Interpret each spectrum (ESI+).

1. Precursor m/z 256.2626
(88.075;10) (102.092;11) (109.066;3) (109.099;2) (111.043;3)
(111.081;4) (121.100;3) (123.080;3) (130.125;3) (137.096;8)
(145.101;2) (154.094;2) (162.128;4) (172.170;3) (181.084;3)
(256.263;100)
C16H34NO+; most likely C16H33NO as [M+H]+. No structure assigned. Eluted at 7.8 min.

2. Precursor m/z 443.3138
(95.085;6)[C7H11+] (109.102;9)[C8H13+] (121.063;5) (121.100;6) (123.041;12)
(123.081;5)[C8H11O+] (149.096;6)[C10H13O+] (149.133;5)[C11H17+] (151.075;100)[C9H11O2+] (152.079;14)
(165.090;12)[C10H13O2+] (177.090;12)[C11H13O2+] (181.084;5) (191.106;43)[C12H15O2+] (192.109;8)
(193.083;4) (205.122;47)[C13H17O2+] (206.126;10) (209.077;4)
[M+H]+ of C28H42O4; a weak lead is CC(=CCCC1(C)CCc2c(C)c(O)cc(C)c2O1)CCC=C(C)CCCC(C)C(=O)O or something close to it. Class: Prenol lipids. Eluted at 7.8 min.
Structure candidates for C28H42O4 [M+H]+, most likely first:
- 8% CC(=CCCC1(C)CCc2c(C)c(O)cc(C)c2O1)CCC=C(C)CCCC(C)C(=O)O
- 8% COc1cc(C)c2c(c1)CCC(C)(CCC=C(C)CCC=C(C)CCCC(C)C(=O)O)O2
- 7% CC(=CCCC1(C)CCc2cc(O)c(C)c(C)c2O1)CCC=C(C)CCCC(C)C(=O)O (in silico)
- 4% COC(=O)C(C)CCCC(C)=CCCC(C)=CCCC1(C)CCc2cc(O)cc(C)c2O1
- 73% none of these

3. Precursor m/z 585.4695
(81.071;10)[C6H9+] (95.086;21)[C7H11+] (109.100;11)[C8H13+] (121.101;9)[C9H13+] (123.117;11)[C9H15+]
(135.116;10)[C10H15+] (137.133;9)[C10H17+] (147.117;7)[C11H15+] (149.131;7) (161.132;13)[C12H17+]
(165.128;7)[C11H17O+] (179.142;7)[C12H19O+] (217.195;7)[C16H25+] (235.204;6)[C16H27O+] (243.212;9)[C18H27+]
(253.216;6)[C16H29O2+] (261.222;25)[C18H29O+] (262.224;7) (279.231;100)[C18H31O2+] (280.236;18)
(297.242;21)[C18H33O3+] (567.458;7)[C34H63O6+ (loss of H2O)]
Ion formula probably C34H65O7+. Eluted at 7.4 min.

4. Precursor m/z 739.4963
(86.097;52)[C5H12N+] (116.070;45)[C5H10NO2+] (120.081;42)[C8H10N+] (123.040;7)[C2H7N2O4+] (137.057;7)
(193.082;5)[C6H13N2O5+] (197.078;5)[C5H13N2O6+] (233.164;18)[C14H21N2O+] (255.119;6) (261.158;11)[C15H21N2O2+]
(263.138;82)[C14H19N2O3+] (264.142;15) (346.274;15)[C22H36NO2+] (364.280;9)[C17H38N3O5+] (459.356;100)
(460.358;34) (477.367;15) (478.370;5) (624.436;6)[C37H58N3O5+ (loss of C5H9NO2)] (625.434;6)
(737.479;25) (737.977;20)
C42H67N4O7+; most likely C42H66N4O7 as [M+H]+. No structure assigned. A better scan would help confirm this. Eluted at 7.8 min.

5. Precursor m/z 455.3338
(97.066;3)[C6H9O+] (109.101;5)[C8H13+] (111.080;4)[C7H11O+] (115.037;21)[C3H8NaO3+] (121.062;4)[C6H10NaO+]
(121.101;5)[C9H13+] (123.041;7)[C5H8NaO2+] (137.056;7) (149.131;5) (151.075;4)[C9H11O2+]
(159.118;4)[C12H15+] (165.091;3)[C10H13O2+] (177.087;4) (179.070;4) (189.164;5)[C14H21+]
(193.082;3) (195.101;3) (209.076;4) (221.113;4) (255.120;3)[C11H20NaO5+]
(363.285;4)[C21H40NaO3+ (loss of C3H8O3)] (455.333;100)[C24H48NaO6+ precursor]
Ion formula probably C24H48NaO6+. A better scan would help confirm this. Eluted at 7.3 min.

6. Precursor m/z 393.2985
(95.086;14)[C7H11+] (97.066;15)[C6H9O+] (99.044;11)[C5H7O2+] (109.064;8)[C7H9O+] (109.103;12)
(119.087;8)[C9H11+] (123.044;100)[C7H7O2+] (137.060;9)[C8H9O2+] (137.131;9) (155.109;7)
(163.075;14)[C10H11O2+] (165.092;7)[C10H13O2+] (167.072;9) (173.133;9)[C13H17+] (181.085;11)
(191.067;7) (209.076;11) (223.094;13) (333.160;9) (333.279;21)[C22H37O2+ (loss of C2H4O2)]
(361.271;15) (391.172;10)
Ion formula probably C24H41O4+. Eluted at 8.0 min.

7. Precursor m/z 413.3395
(93.071;13)[C7H9+] (95.087;17)[C7H11+] (107.084;15) (109.103;20)[C8H13+] (119.086;14)[C9H11+]
(121.102;12)[C9H13+] (123.043;22) (123.082;17)[C8H11O+] (123.121;13) (133.101;13)[C10H13+]
(135.116;24)[C10H15+] (147.116;24) (149.097;12)[C10H13O+] (149.131;12) (151.075;100)[C9H11O2+]
(161.133;23)[C12H17+] (165.090;16) (177.089;12) (191.107;29)[C12H15O2+] (209.082;19)
(267.119;14) (413.341;20)[C28H45O2+ precursor]
Ion formula C28H45O2+; adduct and structure open. A better scan would help confirm this. Eluted at 7.2 min.

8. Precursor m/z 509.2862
(109.101;6)[C8H13+] (113.060;4)[C6H9O2+] (119.087;4)[C9H11+] (121.101;5)[C9H13+] (123.042;6)[C5H8NaO2+]
(123.081;5)[C8H11O+] (123.114;5) (137.057;4)[C6H10NaO2+] (153.055;5)[C8H9O3+] (165.053;4)[C7H10NaO3+]
(181.082;5)[C8H14NaO3+] (193.083;6)[C9H14NaO3+] (197.079;5)[C8H14NaO4+] (209.077;8)[C9H14NaO4+] (237.108;8)[C11H18NaO4+]
(249.179;3) (267.119;5) (279.115;5) (293.169;5) (333.203;4)[C18H30NaO4+ (loss of C11H12O2)]
(507.363;4) (509.285;100)[C29H42NaO6+ precursor]
Ion formula probably C29H42NaO6+. Another ion of the same compound would help confirm this. Eluted at 7.9 min.

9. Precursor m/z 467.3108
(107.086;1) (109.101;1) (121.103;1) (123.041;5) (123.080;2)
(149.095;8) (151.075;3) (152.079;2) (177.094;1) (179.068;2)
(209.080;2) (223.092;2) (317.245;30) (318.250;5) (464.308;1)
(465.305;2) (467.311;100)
Tentative formulas, best first: C25H43N2O6+, score 0.22. Eluted at 7.2 min.

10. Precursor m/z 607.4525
(121.101;4)[C9H13+] (123.041;6)[C5H8NaO2+] (123.081;4)[C8H11O+] (133.101;4)[C10H13+] (137.058;4)[C6H10NaO2+]
(165.090;3)[C8H14NaO2+] (179.106;3) (193.084;3)[C9H14NaO3+] (197.077;6)[C8H14NaO4+] (251.124;3)[C12H20NaO4+]
(255.121;5)[C11H20NaO5+] (271.114;3) (277.218;3)[C18H29O2+] (293.205;5) (295.114;3)
(323.151;4) (325.163;4) (329.158;4) (337.235;31) (338.238;6)
(605.396;4) (607.451;100)[C34H64NaO7+ precursor]
Ion formula probably C34H64NaO7+. A better scan would help confirm this. Eluted at 7.4 min.

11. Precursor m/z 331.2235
(91.055;5)[C7H7+] (95.086;6)[C7H11+] (97.066;11)[C6H9O+] (105.070;7)[C8H9+] (107.084;5)
(111.044;11)[C6H7O2+] (115.038;5)[C3H8NaO3+] (121.105;9) (123.078;9)[C6H12NaO+] (133.101;7)[C10H13+ (loss of C9H19NaO3)]
(135.082;6)[C9H11O+ (loss of C10H21NaO2)] (135.115;5) (177.089;7)[C9H14NaO2+ (loss of C10H18O)] (183.062;10) (197.081;5)
(203.104;6)[C11H16NaO2+ (loss of C8H16O)] (209.115;5)[C10H18NaO3+ (loss of C9H14)] (255.117;19) (277.137;6) (314.085;5)
(329.156;7) (331.224;100)[C19H32NaO3+ precursor]
C19H32NaO3+; most likely C19H32O3 as [M+Na]+. No structure assigned. Another ion of the same compound would help confirm this. Eluted at 7.7 min.

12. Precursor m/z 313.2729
(69.070;27)[C5H9+] (81.070;61)[C6H9+] (83.086;48)[C6H11+] (91.054;36)[C7H7+] (93.071;43)[C7H9+]
(95.086;100)[C7H11+] (97.065;34)[C6H9O+] (97.101;52)[C7H13+] (105.069;38)[C8H9+] (107.086;55)[C8H11+]
(109.101;74)[C8H13+] (119.085;46)[C9H11+ (loss of C10H26O3)] (121.101;63)[C9H13+ (loss of C10H24O3)] (123.116;38)[C9H15+ (loss of C10H22O3)] (133.101;55)[C10H13+ (loss of C9H24O3)]
(135.117;40)[C10H15+ (loss of C9H22O3)] (137.131;20)[C10H17+ (loss of C9H20O3)] (147.116;35)[C11H15+ (loss of C8H22O3)] (149.133;40)[C11H17+ (loss of C8H20O3)] (161.132;28)[C12H17+ (loss of C7H20O3)]
(163.147;36)[C12H19+ (loss of C7H18O3)] (175.148;23)
C19H37O3+; most likely C19H36O3 as [M+H]+. No structure assigned. Eluted at 7.6 min.

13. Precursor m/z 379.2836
(123.044;100)[C7H7O2+] (124.046;11) (137.059;8)[C8H9O2+] (149.060;4)[C9H9O2+] (333.278;5)[C22H37O2+ (loss of CH2O2)]
(361.273;20)[C23H37O3+ (loss of H2O)] (362.275;6)
Ion formula C23H39O4+; adduct and structure open. A better scan would help confirm this. Eluted at 7.1 min.

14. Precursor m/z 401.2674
(135.116;6)[C10H15+] (151.075;100)[C9H11O2+] (152.078;10) (177.090;12)[C11H13O2+] (191.107;45)[C12H15O2+]
(192.110;6) (203.105;4)[C13H15O2+ (loss of C12H22O2)] (205.121;17)[C13H17O2+ (loss of C12H20O2)]
[M+H]+ of C25H36O4; best candidate, uncertain: 11'-carboxy-gamma-tocotrienol, CC(=CCCC1(C)CCc2cc(O)c(C)c(C)c2O1)CCC=C(C)CCC(=O)O. Class: Prenol lipids. Eluted at 7.1 min.
Structure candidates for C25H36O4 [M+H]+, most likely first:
- 57% 11'-carboxy-gamma-tocotrienol, CC(=CCCC1(C)CCc2cc(O)c(C)c(C)c2O1)CCC=C(C)CCC(=O)O
- 43% none of these

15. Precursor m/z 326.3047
(62.061;23)[C2H8NO+] (69.070;14)[C5H9+] (79.054;18)[C6H7+] (81.070;29)[C6H9+] (83.086;32)[C6H11+]
(93.070;30)[C7H9+] (95.086;33)[C7H11+] (97.101;22)[C7H13+] (98.061;10)[C5H8NO+] (107.086;33)[C8H11+]
(109.100;35)[C8H13+] (111.081;11)[C7H11O+] (121.101;43)[C9H13+] (123.041;13) (135.117;35)[C10H15+ (loss of C10H25NO2)]
(137.058;10) (149.131;14)[C11H17+ (loss of C9H23NO2)] (197.079;11) (247.240;12)[C18H31+ (loss of C2H9NO2)] (308.294;100)[C20H38NO+ (loss of H2O)]
(309.279;65)[C20H37O2+ (loss of NH3)] (326.306;17)[C20H40NO2+ precursor]
A weak lead: NAE 18:1, C20H39NO2, [M+H]+. Eluted at 7.7 min.

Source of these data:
Organism or sample type: Mus musculus
MS platform: maXis
Preparation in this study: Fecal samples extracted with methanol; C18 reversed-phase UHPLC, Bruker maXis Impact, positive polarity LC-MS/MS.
This injection: material: feces; method: C18 RP-UHPLC, positive mode, maXis Impact; extract: methanol
Study: SEED Mouse Fecal
